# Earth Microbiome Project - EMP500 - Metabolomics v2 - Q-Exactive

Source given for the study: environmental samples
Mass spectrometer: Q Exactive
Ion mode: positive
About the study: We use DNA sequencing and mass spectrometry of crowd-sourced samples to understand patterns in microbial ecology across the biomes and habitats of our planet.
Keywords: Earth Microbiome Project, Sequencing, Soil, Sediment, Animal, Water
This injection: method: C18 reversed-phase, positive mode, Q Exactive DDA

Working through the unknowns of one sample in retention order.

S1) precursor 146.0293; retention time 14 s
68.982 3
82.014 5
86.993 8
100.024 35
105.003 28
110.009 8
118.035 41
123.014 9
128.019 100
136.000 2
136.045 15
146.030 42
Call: Reads as magnesium adduct ion (MgC3H8NO4+). Confidence 0.95.

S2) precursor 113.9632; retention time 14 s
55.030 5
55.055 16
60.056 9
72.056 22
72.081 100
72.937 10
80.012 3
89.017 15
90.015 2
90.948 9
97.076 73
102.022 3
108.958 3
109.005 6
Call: Formula: undetermined. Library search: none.

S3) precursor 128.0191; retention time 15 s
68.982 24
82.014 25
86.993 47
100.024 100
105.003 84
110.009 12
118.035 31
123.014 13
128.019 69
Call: Reads as magnesium adduct ion (MgC3H6NO3+). Confidence 0.73.

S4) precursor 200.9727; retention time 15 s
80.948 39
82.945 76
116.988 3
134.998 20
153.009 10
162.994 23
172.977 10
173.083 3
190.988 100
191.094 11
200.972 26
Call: Reads as calcium adduct ion (CaC8H3NO3+). A better scan would help confirm this. Confidence 0.91.

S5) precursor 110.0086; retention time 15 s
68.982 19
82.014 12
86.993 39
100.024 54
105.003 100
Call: Reads as magnesium adduct ion (MgC3H4NO2+). Confidence 0.97.

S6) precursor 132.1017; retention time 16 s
58.066 16 C3H8N+ loss of C3H6O2
59.073 16
132.102 100 C6H14NO2+ (precursor)
Call: Composition C6H14NO2+; not identified further. Confidence 1.00.

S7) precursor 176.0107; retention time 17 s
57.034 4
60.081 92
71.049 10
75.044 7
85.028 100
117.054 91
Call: Ion formula probably C7H7KNO2+. This ion alone may not settle the call.

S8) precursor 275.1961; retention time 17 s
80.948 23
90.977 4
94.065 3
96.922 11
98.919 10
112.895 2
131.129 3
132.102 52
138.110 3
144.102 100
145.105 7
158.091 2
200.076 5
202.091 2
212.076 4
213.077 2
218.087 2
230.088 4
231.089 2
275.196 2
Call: Low-mass fragments fit 144.102 C7H14NO2+, 132.102 C6H14NO2+. Tentative formulas, best first: C13H27N2O4+ (score 0.10, explains 35%). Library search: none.

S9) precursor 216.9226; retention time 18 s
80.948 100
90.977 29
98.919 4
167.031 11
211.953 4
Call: Reads as salt cluster ion (C2O2ClF3Na3+). Confidence 0.97.

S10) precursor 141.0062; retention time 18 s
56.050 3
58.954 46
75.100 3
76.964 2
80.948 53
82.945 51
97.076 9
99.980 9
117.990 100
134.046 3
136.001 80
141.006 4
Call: Reads as magnesium adduct ion (MgC4H6N2Cl+). Confidence 0.69.

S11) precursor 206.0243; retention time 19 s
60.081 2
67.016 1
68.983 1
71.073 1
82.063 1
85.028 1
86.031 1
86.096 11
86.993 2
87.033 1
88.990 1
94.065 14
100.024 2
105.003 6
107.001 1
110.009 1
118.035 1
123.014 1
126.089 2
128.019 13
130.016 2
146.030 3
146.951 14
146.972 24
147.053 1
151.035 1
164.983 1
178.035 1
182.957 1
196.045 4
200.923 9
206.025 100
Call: Likely inorganic or metal-containing ion. A better scan would help confirm this. Confidence 0.76.

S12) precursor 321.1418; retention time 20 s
80.948 3
82.945 2
154.084 2
190.047 5 C8H9NNaO3+
208.058 65 C8H11NNaO4+
226.069 11 C8H13NNaO5+ loss of C6H9N
226.092 5
231.074 1
234.074 3 C10H13NNaO4+ loss of C4H9NO
244.103 4
321.142 100 C14H22N2NaO5+ (precursor)
Call: Ion formula probably C14H22N2NaO5+. This ion alone may not settle the call. Confidence 0.68.

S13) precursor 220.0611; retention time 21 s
60.081 2 C3H10N+
81.031 4 C3H6NaO+
84.044 1
84.960 5
85.028 3 C4H5O2+
85.089 2
86.032 2
87.032 2
100.112 39 C6H14N+
128.070 2
140.104 2
156.065 1
160.988 49 C3H6NaO4S+ loss of C3H9N
161.070 1
164.997 1
174.076 3
178.998 2
214.903 2
220.061 100 C6H15NNaO4S+ (precursor)
Call: Ion formula probably C6H15NNaO4S+. This ion alone may not settle the call. Confidence 0.81.

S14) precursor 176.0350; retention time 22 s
57.034 5 C3H5O+
58.065 3
60.081 100 C3H10N+
71.049 11 C4H7O+
75.044 6 C3H7O2+
85.028 99 C4H5O2+ loss of H6NNaOS
100.076 18
117.054 89
118.086 26
176.035 6 C4H11NNaO3S+ (precursor)
Call: [M+Na]+ of C4H11NO3S; best candidate, uncertain: 2-(Dimethylamino)ethanesulfonic acid, CN(C)CCS(=O)(=O)O. Class: Organic sulfonic acids and derivatives. This ion alone may not settle the call. Confidence 0.65.

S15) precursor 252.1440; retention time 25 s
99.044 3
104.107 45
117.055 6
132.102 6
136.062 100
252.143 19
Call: Ion formula probably C10H22NO6+. A better scan would help confirm this.
